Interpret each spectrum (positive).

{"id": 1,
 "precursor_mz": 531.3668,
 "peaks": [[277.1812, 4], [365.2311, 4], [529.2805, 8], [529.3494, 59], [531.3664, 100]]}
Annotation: The ion is C30H52NaO6+. It comes off at 383 s.

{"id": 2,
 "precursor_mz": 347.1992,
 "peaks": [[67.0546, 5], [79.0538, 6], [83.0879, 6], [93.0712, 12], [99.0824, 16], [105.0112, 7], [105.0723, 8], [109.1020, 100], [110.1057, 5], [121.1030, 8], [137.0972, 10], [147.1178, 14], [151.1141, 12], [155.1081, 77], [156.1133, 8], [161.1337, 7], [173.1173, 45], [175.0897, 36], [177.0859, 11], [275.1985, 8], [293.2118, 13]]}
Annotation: By mass alone: 161.1337 C12H17+, 155.1081 C9H15O2+, 147.1178 C11H15+, 121.1030 C9H13+, 109.1020 C8H13+, 93.0712 C7H9+. Formula: undetermined. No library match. It comes off at 389 s.

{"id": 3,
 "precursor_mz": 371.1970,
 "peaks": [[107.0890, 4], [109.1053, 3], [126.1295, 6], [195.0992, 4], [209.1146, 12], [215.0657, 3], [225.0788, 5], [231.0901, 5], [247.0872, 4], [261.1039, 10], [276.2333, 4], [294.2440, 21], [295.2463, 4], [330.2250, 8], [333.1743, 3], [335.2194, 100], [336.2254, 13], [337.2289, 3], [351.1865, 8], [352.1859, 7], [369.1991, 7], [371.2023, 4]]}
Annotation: C18H33ClNaO4+; most likely C18H33ClO4 as [M+Na]+. No structure assigned. A better scan would help confirm this. Confidence 0.70. It comes off at 393 s.
Annotated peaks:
  195.0992 = C9H16NaO3+
  209.1146 = C10H18NaO3+
  335.2194 = C18H32NaO4+ (loss of HCl)

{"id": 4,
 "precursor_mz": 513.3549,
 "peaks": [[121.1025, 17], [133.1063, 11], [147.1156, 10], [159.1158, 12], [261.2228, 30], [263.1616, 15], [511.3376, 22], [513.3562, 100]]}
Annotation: Tentative composition C30H50NaO5+. Confidence 0.50. It comes off at 412 s.
Annotated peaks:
  121.1025 = C9H13+
  261.2228 = C18H29O+
  263.1616 = C14H24NaO3+
  513.3562 = C30H50NaO5+ (precursor)

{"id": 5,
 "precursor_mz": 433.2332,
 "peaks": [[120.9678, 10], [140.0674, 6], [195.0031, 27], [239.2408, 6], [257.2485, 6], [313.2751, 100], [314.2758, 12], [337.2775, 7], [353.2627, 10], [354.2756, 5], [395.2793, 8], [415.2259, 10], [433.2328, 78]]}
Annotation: The ion is C19H39NaO7P+. It comes off at 441 s.

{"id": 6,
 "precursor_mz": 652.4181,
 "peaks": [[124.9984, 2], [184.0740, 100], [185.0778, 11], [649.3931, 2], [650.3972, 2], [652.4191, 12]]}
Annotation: Tentatively the lipid PC 24:1;O2 (C32H62NO10P, [M+H]+). Confidence 0.57. It comes off at 449 s.
Annotated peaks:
  184.0740 = C5H15NO4P+
  652.4191 = C32H63NO10P+ (precursor)

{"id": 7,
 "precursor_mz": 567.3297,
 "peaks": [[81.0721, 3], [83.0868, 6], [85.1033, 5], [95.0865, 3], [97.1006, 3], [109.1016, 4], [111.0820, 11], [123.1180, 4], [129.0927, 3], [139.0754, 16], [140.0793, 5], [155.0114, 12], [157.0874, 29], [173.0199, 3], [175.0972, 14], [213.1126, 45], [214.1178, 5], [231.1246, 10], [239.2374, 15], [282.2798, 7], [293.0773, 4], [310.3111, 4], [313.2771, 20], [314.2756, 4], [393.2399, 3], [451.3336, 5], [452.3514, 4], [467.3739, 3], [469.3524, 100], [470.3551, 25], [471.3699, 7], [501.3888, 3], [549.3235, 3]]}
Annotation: Neutral losses: H3PO4 to 469.3524. By mass alone: 157.0874 C8H13O3+, 111.0820 C7H11O+, 83.0868 C6H11+. Formula: undetermined. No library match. It comes off at 474 s.

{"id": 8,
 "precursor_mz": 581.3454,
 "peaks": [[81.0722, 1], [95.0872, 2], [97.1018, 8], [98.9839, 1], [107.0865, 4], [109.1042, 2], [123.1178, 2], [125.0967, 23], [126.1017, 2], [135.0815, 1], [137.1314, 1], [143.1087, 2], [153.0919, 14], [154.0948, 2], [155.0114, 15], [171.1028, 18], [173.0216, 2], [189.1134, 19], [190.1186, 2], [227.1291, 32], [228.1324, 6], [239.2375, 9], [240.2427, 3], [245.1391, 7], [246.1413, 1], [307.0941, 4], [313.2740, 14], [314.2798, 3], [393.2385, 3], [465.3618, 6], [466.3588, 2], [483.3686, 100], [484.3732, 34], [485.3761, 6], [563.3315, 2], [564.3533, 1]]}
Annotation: Tentatively the lipid PA 25:1;O2 (C28H53O10P, [M+H]+). Confidence 0.98. It comes off at 483 s.
Annotated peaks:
  97.1018 = C7H13+
  125.0967 = C8H13O+
  153.0919 = C9H13O2+
  155.0114 = C3H8O5P+
  171.1028 = C9H15O3+
  189.1134 = C9H17O4+
  227.1291 = C12H19O4+
  239.2375 = C16H31O+
  245.1391 = C12H21O5+
  313.2740 = C19H37O3+
  483.3686 = C28H51O6+ (loss of H3PO4)

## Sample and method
Source given for the study: food metagenome
Acquired on: maXis
Method: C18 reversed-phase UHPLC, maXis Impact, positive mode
Extract: ethanol
Material: tomato
Title: Sytem wide MS class 2018 FoodOmics - Full
MassIVE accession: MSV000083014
